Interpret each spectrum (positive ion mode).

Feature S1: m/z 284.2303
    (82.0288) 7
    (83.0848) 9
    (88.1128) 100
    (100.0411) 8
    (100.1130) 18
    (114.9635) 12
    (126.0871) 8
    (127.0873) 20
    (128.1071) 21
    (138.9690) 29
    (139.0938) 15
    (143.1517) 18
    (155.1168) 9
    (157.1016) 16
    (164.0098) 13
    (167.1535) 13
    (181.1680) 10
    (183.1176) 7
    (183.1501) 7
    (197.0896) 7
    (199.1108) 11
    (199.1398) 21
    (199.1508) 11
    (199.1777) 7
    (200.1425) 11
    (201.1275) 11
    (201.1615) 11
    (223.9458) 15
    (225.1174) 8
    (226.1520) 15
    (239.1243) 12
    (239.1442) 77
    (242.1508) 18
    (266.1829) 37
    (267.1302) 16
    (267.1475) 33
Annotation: Fragments with one fitting formula: 100.1130 C6H14N+, 88.1128 C5H14N+, 83.0848 C6H11+, 82.0288 C4H4NO+. tR 3.6 min.

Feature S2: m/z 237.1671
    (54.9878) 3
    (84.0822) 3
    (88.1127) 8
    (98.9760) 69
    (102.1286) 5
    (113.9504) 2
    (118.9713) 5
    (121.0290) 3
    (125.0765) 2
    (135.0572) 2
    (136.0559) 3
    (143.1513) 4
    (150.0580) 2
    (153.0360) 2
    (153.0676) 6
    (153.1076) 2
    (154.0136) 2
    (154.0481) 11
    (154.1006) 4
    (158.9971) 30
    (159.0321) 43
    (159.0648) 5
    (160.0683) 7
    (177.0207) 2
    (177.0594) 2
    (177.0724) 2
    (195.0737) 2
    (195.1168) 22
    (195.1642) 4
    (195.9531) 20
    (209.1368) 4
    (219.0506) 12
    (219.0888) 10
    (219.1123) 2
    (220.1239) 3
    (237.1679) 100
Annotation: No annotation. tR 12.6 min.

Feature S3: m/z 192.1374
    (58.0682) 6
    (91.0570) 8
    (105.0399) 2
    (105.0694) 34 C8H9+
    (133.0639) 13 C9H9O+ (*Cc1ccc(C(C)=O)cc1)
    (147.9630) 5
    (192.1382) 100 C12H18NO+ (precursor)
Annotation: [M]+ of C12H18NO, probably (4-acetylphenyl)methyl-trimethylazanium, CC(=O)c1ccc(C[N+](C)(C)C)cc1. tR 3.8 min.
Candidates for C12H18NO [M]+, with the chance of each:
- (4-acetylphenyl)methyl-trimethylazanium, CC(=O)c1ccc(C[N+](C)(C)C)cc1: 0.71
- something else: 0.29

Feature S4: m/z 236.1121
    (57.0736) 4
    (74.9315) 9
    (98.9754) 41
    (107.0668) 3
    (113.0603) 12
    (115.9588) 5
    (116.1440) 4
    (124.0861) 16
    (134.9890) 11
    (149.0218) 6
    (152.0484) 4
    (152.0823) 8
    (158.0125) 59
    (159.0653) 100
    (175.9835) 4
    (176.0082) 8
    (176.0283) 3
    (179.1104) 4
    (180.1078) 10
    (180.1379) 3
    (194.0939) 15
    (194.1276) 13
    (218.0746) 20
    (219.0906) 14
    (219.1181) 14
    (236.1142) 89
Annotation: Ion formula probably C9H18NO6+. The call may need more than this one scan. tR 11.8 min.

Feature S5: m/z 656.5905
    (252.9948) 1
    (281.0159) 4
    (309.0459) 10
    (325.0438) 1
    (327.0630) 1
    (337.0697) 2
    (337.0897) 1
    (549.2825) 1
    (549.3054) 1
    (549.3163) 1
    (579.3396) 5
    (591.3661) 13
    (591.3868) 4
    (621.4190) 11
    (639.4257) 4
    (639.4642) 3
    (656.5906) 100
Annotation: Ion formula probably C41H79NNaO3+. Another ion of the same compound would help confirm this. tR 8.2 min.

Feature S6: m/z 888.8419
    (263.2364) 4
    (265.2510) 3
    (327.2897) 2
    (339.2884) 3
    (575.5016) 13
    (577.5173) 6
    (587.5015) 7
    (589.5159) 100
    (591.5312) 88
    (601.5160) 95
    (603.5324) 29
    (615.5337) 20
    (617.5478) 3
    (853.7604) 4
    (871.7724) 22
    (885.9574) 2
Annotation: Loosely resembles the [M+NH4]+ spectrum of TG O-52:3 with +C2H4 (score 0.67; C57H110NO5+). tR 10.5 min.

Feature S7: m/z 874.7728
    (184.0724) 16
    (815.5839) 2
    (815.6989) 7 C47H96N2O6P+
    (816.7003) 100 C46H95N3O6P+
    (844.6625) 2
Annotation: A weak lead: SM 45:1;O2, C50H101N2O6P, [M+NH4]+. tR 8.3 min.

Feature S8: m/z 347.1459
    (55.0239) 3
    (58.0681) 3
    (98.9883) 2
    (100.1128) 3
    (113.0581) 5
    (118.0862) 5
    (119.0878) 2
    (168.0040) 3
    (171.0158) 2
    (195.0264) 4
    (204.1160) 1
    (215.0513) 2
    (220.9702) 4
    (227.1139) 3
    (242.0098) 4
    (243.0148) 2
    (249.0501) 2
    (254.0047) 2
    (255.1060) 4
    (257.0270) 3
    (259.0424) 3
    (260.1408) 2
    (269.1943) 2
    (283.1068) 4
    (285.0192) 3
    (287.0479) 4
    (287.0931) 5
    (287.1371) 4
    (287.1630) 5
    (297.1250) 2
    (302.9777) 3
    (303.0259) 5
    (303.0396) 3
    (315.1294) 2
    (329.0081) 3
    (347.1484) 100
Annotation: Fragments with one fitting formula: 118.0862 C5H12NO2+, 100.1128 C6H14N+. tR 0.5 min.

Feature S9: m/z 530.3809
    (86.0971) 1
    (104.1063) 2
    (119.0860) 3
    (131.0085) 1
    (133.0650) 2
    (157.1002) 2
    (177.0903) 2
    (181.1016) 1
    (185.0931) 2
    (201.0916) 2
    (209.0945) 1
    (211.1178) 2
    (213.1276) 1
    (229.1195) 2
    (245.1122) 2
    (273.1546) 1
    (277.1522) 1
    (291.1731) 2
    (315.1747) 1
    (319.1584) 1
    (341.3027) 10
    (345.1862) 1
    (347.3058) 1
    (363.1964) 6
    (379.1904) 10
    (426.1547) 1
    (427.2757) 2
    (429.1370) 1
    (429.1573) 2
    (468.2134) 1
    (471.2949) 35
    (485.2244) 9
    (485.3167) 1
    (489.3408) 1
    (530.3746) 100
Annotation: Fragments with one fitting formula: 119.0860 C9H11+, 104.1063 C5H14NO+. tR 2.2 min.

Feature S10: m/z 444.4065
    (265.2166) 3
    (295.1991) 3
    (315.1810) 3
    (343.1405) 4
    (390.1010) 3
    (391.3554) 100 C26H47O2+
    (399.2393) 4
    (409.3675) 8 C26H49O3+
    (427.3110) 8
    (427.3708) 9
    (444.4055) 12 C26H54NO4+ (precursor)
Annotation: Ion formula probably C26H54NO4+. The call may need more than this one scan. tR 2.2 min.
Candidates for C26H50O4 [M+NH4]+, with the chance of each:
- Dioctyl sebacate, CCCCCCCCOC(=O)CCCCCCCCC(=O)OCCCCCCCC: 0.16
- bis (2ethylhexyl) sebacate, CCCCC(CC)COC(=O)CCCCCCCCC(=O)OCC(CC)CCCC: 0.04
- bis(6-methylheptyl) decanedioate, CC(C)CCCCCOC(=O)CCCCCCCCC(=O)OCCCCCC(C)C: 0.03
- something else: 0.77

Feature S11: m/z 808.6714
    (184.0723) 22 C9H12O4+•
    (262.2533) 14 C18H32N+
    (264.2683) 8 C18H34N+
    (603.5322) 4 C39H71O4+
    (610.5919) 13 C42H76NO+
    (625.5137) 13
    (625.5707) 9
    (628.6003) 46 C42H78NO2+
    (646.6138) 6 C42H80NO3+
    (749.5318) 39
    (790.6514) 100 C48H88NO7+
    (795.6329) 6
Annotation: A weak lead: HexCer 42:3;O2, C48H89NO8, [M+H]+. tR 7.4 min.

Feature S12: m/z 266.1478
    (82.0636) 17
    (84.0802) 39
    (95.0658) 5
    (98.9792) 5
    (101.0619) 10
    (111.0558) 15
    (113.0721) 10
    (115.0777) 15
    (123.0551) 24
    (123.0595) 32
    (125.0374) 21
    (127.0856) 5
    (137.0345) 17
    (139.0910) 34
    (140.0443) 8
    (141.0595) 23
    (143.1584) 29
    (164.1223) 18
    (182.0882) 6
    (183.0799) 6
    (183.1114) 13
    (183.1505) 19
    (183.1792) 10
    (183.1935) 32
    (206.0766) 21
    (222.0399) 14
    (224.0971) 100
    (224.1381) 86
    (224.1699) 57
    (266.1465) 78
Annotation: Mass differences fit C2H2O to 224.1381. Fragments with one fitting formula: 111.0558 C5H7N2O+, 84.0802 C5H10N+. Possible markers: 84.0802 (lysine or pipecolate immonium). tR 18.5 min.

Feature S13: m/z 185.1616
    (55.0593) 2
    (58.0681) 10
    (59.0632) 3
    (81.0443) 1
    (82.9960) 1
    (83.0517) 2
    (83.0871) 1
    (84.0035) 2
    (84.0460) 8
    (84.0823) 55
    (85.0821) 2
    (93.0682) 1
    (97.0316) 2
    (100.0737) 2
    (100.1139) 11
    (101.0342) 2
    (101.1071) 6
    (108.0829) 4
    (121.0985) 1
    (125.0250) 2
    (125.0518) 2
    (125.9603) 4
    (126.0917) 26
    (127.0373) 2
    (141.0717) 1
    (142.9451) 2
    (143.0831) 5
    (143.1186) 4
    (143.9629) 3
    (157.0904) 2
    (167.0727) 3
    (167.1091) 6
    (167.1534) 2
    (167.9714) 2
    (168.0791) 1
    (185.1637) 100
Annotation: No annotation. tR 15.3 min.

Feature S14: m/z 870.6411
    (184.0730) 5
    (687.5746) 3 C47H75O3+
    (810.5926) 1
    (811.5617) 15 C47H81NaO7P+
    (812.6104) 53
    (870.6320) 100 C50H90NNaO7P+ (precursor)
Annotation: Probably PC O-42:6, C50H90NO7P, as [M+Na]+. tR 7.5 min.

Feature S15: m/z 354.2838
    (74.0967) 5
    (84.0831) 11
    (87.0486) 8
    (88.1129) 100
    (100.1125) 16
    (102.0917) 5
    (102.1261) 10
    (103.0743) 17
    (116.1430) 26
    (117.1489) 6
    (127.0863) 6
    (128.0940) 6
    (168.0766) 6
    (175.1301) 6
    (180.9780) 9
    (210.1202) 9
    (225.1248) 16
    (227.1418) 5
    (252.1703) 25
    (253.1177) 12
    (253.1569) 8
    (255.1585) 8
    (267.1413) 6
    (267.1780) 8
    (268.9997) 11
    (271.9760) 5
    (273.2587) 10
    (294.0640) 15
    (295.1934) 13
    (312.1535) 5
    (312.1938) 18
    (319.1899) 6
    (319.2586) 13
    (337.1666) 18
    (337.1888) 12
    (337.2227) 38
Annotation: Fragments with one fitting formula: 116.1430 C7H18N+, 100.1125 C6H14N+, 88.1129 C5H14N+, 74.0967 C4H12N+. tR 12.2 min.

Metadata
Organism or sample type: Homo sapiens
Sample metadata: material: plasma; treatment: rest; method: reversed-phase LC-MS, positive mode, QTOF; clinical group: healthy control
Project: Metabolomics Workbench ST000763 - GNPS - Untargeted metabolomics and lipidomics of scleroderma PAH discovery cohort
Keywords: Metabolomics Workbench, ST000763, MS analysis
